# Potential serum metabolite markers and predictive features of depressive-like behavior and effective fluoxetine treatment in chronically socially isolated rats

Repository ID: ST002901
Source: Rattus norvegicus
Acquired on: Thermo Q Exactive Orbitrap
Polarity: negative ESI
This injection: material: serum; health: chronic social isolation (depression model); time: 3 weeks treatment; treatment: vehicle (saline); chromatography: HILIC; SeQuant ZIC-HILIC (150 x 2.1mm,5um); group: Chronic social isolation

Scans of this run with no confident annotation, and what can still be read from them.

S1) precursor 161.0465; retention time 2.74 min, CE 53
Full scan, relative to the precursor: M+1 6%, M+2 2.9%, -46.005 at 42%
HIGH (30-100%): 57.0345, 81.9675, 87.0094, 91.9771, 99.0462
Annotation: Best ion formula, uncertain: C6H9O5-. Confidence 0.83.
Annotated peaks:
57.0345: C3H5O-
87.0094: C3H3O3- loss of C3H6O2
99.0462: C5H7O2- loss of CH2O3

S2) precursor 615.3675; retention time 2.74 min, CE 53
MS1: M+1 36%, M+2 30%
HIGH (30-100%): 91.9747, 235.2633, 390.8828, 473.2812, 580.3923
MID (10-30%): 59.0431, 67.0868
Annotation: Composition C33H56ClO8-; not identified further. This ion alone may not settle the call. Some main peaks are unassigned, so the spectrum may be mixed.

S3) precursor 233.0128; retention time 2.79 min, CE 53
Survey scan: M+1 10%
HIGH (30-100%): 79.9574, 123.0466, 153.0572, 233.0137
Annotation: Composition C8H9O6S-; not identified further. A better scan would help confirm this.

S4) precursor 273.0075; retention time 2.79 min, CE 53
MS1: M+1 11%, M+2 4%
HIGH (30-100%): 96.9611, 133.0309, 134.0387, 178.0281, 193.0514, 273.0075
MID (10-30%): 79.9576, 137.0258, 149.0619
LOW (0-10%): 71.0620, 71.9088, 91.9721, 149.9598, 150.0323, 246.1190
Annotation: [M-H]- of C10H10O7S; best candidate, uncertain: ferulic acid 4-sulfate, COc1cc(C=CC(=O)O)ccc1OS(=O)(=O)O. Likely class: Cinnamic acids and derivatives. Confidence 0.56.
Chance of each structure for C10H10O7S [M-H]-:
ferulic acid 4-sulfate, COc1cc(C=CC(=O)O)ccc1OS(=O)(=O)O (56%)
Isoferulic acid 3-sulfate, COc1ccc(C=CC(=O)O)cc1OS(=O)(=O)O (9%)
not listed (35%)
Annotated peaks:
96.9611: HO4S-
133.0309: C8H5O2-
134.0387: C8H6O2-•
137.0258: C7H5O3-
149.0619: C9H9O2-
178.0281: C9H6O4-•
193.0514: C10H9O4- loss of SO3
273.0075: precursor

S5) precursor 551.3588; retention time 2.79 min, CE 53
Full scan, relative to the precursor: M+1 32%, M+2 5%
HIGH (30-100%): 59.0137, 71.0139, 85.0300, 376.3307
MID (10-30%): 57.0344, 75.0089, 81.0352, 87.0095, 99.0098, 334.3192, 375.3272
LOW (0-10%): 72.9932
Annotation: Best ion formula, uncertain: C31H51O8-. Confidence 0.75.
Annotated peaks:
57.0344: C3H5O-
59.0137: C2H3O2-
71.0139: C3H3O2-
72.9932: C2HO3-
75.0089: C2H3O3-
81.0352: C5H5O-
85.0300: C4H5O2-
87.0095: C3H3O3-
99.0098: C4H3O3-
375.3272: C25H43O2-

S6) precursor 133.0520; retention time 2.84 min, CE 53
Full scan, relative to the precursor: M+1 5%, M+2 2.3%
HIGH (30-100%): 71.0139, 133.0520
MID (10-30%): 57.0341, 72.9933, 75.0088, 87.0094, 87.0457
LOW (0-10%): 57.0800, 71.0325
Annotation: No confident match or formula.

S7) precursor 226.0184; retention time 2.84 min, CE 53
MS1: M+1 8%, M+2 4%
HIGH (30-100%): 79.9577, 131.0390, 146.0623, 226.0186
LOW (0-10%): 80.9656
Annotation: Probably not a sample metabolite as such: calcium adduct ion, CaC11H8NO2-. Confidence 0.77.

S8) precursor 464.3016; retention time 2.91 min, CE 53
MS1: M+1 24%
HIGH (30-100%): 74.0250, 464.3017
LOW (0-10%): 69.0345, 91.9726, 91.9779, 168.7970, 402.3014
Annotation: Likely glycocholic acid, CC(CCC(=O)NCC(=O)O)C1CCC2C3C(O)CC4CC(O)CCC4(C)C3CC(O)C12C or a close isomer (C26H43NO6, [M-H]-). Likely class: Steroids and steroid derivatives. A better scan would help confirm this. Confidence 0.79.
Chance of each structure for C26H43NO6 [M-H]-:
glycohyocholic acid, CC(CCC(=O)NCC(=O)O)C1CCC2C3C(O)C(O)C4CC(O)CCC4(C)C3CCC12C (14%)
glycocholic acid, CC(CCC(=O)NCC(=O)O)C1CCC2C3C(O)CC4CC(O)CCC4(C)C3CC(O)C12C (14%)
CC(CCC(=O)NCC(=O)O)C1CCC2C3(O)CCC4CC(O)CCC4(C)C3CC(O)C12C (3%)
not listed (69%)
Annotated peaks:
74.0250: C2H4NO2-
402.3014: C25H40NO3- loss of CH2O3
464.3017: precursor

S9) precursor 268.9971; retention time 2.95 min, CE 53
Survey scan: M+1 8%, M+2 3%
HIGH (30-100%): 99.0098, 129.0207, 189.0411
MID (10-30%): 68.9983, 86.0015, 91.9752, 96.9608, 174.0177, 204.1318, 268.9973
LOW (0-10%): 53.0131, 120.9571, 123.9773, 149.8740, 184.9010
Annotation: C7H9O9S-; most likely C7H10O9S as [M-H]-. No structure assigned. Confidence 0.71.
Chance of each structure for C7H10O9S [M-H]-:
COC1=C(OS(=O)(=O)O)C(=O)OC1C(O)CO (in silico) (13%)
COC1=C(OS(=O)(=O)O)C(C(O)CO)OC1=O (in silico) (8%)
not listed (79%)
Annotated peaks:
68.9983: C3HO2-
96.9608: HO4S-
99.0098: C4H3O3-
129.0207: C5H5O4-
174.0177: C6H6O6-•
189.0411: C7H9O6- loss of SO3
268.9973: precursor

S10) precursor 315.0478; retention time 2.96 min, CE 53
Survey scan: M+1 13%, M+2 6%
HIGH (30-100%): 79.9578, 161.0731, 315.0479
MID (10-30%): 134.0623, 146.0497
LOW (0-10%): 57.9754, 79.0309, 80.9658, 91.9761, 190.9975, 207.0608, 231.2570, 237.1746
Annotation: Best ion formula, uncertain: C12H15N2O4S2-. Confidence 0.66.
Chance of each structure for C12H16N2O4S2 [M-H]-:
Cc1ccc(OS(=O)(=O)O)c(C)c1NC1=NCCCS1 (in silico) (14%)
not listed (86%)
Annotated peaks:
57.9754: CNS-
80.9658: HO3S-
134.0623: C8H8NO-
146.0497: C8H6N2O-•
161.0731: C9H9N2O-
207.0608: C10H11N2OS-
315.0479: precursor

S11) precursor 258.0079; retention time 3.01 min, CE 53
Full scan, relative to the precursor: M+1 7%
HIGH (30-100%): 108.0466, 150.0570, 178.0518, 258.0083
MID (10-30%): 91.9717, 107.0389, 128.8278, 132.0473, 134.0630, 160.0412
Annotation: Best ion formula, uncertain: C9H8NO6S-. Confidence 0.51.
Annotated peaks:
107.0389: C6H5NO-•
108.0466: C6H6NO-
150.0570: C8H8NO2-
160.0412: C9H6NO2- loss of H2O4S
178.0518: C9H8NO3- loss of SO3
258.0083: precursor

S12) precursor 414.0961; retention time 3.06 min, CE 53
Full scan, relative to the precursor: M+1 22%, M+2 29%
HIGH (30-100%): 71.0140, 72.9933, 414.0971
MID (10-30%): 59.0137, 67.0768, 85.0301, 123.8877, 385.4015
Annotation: Formula candidates: C18H21ClNO8- (67% of fragment height).

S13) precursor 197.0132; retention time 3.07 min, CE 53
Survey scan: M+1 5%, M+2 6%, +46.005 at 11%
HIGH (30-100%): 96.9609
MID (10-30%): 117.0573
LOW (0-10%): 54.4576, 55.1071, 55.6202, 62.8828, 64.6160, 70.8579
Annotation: Likely inorganic or metal-containing ion. Confidence 0.80.

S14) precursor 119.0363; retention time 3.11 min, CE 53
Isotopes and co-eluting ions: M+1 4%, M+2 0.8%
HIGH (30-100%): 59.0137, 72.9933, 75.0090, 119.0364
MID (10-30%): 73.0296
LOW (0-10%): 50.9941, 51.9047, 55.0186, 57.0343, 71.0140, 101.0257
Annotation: The ion at 59.0137 would be the monomer if this is a proton-bound dimer.

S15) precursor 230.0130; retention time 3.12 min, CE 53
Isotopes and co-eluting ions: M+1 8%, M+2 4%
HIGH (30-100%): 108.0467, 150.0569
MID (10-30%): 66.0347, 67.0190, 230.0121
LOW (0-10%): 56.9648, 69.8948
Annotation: [M-H]- of C8H9NO5S, probably (3-acetamidophenyl) hydrogen sulfate, CC(=O)Nc1cccc(OS(=O)(=O)O)c1. Likely class: Organic sulfuric acids and derivatives. Confidence 0.75.
Chance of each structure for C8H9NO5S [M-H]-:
(3-acetamidophenyl) hydrogen sulfate, CC(=O)Nc1cccc(OS(=O)(=O)O)c1 (75%)
not listed (25%)
Annotated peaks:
66.0347: C4H4N-
67.0190: C4H3O-
108.0467: C6H6NO-
150.0569: C8H8NO2- loss of SO3
230.0121: precursor

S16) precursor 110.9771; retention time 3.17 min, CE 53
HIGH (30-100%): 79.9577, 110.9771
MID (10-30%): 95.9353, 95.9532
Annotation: Likely inorganic or metal-containing ion. Confidence 0.80.

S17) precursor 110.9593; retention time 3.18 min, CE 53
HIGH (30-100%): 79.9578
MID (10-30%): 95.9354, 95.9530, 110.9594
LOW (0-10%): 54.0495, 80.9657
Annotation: Likely inorganic or metal-containing ion. Confidence 0.80. The spectrum may be mixed.

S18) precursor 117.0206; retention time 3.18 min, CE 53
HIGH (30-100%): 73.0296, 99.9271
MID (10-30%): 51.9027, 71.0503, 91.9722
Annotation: Unassigned. The spectrum may be mixed.

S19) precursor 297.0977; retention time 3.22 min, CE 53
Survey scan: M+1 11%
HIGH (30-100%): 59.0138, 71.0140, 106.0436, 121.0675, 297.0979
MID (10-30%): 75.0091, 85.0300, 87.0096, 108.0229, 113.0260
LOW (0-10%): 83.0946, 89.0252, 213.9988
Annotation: C14H17O7-; most likely C14H18O7 as [M-H]-. No structure assigned. Likely class: Organooxygen compounds. Confidence 0.96.
Chance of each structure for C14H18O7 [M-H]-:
4-ethylphenol glucuronide, CCc1ccc(OC2OC(C(=O)O)C(O)C(O)C2O)cc1 (17%)
6-(3-ethylphenoxy)-3,4,5-trihydroxyoxane-2-carboxylic acid, CCc1cccc(OC2OC(C(=O)O)C(O)C(O)C2O)c1 (5%)
CCc1ccccc1OC1OC(C(=O)O)C(O)C(O)C1O (in silico) (3%)
not listed (75%)
Annotated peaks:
59.0138: C2H3O2-
71.0140: C3H3O2-
75.0091: C2H3O3-
85.0300: C4H5O2-
87.0096: C3H3O3-
89.0252: C3H5O3-
106.0436: C7H6O-•
108.0229: C6H4O2-•
297.0979: precursor

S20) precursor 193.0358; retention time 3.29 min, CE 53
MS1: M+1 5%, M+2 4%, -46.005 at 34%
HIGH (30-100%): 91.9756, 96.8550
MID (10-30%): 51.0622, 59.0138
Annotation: Likely inorganic or metal-containing ion. Confidence 0.65.

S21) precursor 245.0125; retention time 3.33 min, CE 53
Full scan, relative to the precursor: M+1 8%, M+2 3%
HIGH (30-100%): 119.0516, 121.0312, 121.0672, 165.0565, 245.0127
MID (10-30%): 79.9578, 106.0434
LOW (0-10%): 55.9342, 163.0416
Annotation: Best ion formula, uncertain: C9H9O6S-. A better scan would help confirm this. Confidence 0.71.
Chance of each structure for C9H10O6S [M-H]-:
3-(3-Hydroxyphenyl)propionic acid sulfate, O=C(O)CCc1cccc(OS(=O)(=O)O)c1 (28%)
not listed (72%)
Annotated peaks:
106.0434: C7H6O-•
121.0672: C8H9O-
165.0565: C9H9O3- loss of SO3
245.0127: precursor

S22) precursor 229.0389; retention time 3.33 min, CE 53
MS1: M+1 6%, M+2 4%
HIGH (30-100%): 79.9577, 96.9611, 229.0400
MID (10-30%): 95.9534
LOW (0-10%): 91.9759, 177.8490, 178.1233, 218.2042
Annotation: Probably not a sample metabolite as such: calcium adduct ion, CaC8H13O5-. Confidence 0.87.
